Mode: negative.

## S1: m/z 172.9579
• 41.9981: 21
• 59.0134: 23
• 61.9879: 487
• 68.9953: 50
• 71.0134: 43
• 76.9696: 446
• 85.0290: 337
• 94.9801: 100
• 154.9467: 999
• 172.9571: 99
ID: Reads as inorganic or metal-containing ion. Observed at 8.0 min. Energy setting: 35.

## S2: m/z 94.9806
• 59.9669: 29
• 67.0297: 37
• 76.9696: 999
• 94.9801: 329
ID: Reads as inorganic or metal-containing ion. This scan alone may not settle the call. Observed at 8.0 min. Energy setting: 35.

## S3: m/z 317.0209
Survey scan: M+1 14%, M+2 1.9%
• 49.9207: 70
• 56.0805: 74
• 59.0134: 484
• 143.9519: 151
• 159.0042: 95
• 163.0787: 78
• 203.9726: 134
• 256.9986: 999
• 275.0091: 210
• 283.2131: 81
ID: Mass differences fit C2H2O to 275.0091, C2H4O2 to 256.9986. Small ions: 59.0134 C2H3O2-. Formula candidates: C9H11N4O5P2-, score 0.71. Top candidate: [M-H]- of C9H12N4O5P2. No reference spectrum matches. Observed at 8.0 min. Energy setting: 35.

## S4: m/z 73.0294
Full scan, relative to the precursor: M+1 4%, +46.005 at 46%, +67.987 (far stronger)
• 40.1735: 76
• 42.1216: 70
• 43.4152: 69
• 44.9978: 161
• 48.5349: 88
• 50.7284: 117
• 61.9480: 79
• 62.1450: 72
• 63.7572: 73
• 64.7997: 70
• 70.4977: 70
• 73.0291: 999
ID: Mass differences fit C2H4 to 44.9978. The ion is C3H5O2-. Observed at 8.0 min. Energy setting: 35.

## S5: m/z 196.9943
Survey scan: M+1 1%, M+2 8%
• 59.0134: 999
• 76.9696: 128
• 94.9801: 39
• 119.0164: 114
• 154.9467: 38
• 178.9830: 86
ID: Formula candidates: C5H9O4S2-, score 0.75. Top candidate: [M-H]- of C5H10O4S2. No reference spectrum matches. Observed at 8.0 min. Energy setting: 35.

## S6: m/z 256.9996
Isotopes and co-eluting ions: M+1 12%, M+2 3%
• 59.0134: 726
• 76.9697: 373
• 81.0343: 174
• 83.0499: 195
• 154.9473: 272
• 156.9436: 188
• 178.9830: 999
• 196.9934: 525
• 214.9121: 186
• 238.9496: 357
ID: Formula: undetermined. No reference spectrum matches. Observed at 8.0 min. Energy setting: 35.

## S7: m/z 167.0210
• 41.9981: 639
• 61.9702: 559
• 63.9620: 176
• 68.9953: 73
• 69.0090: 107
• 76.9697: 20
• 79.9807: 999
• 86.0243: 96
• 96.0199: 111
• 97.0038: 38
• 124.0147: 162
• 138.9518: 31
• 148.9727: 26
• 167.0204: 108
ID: The ion is C5H3N4O3-. Some main peaks are unassigned, so the spectrum may be mixed. The spectrum may be mixed. Observed at 8.0 min. Energy setting: 35.

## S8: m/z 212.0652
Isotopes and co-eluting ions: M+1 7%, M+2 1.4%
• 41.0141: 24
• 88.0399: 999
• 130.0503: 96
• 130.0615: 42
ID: Small ions: 130.0503 C5H8NO3-, 88.0399 C3H6NO2-. Formula: undetermined. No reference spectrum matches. Observed at 8.0 min. Energy setting: 35.

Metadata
Organism or sample type: Homo sapiens
Acquired on: Thermo Orbitrap Fusion Lumos Tribrid
Study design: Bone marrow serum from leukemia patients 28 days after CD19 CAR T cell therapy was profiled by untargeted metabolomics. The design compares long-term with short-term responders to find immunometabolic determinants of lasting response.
This injection: clinical group: leukemia, short-term responder to CD19 CAR T therapy; material: bone marrow serum; treatment: CD19 CAR T cell therapy; time: day 28 after CAR T infusion; method: HILIC negative
Project: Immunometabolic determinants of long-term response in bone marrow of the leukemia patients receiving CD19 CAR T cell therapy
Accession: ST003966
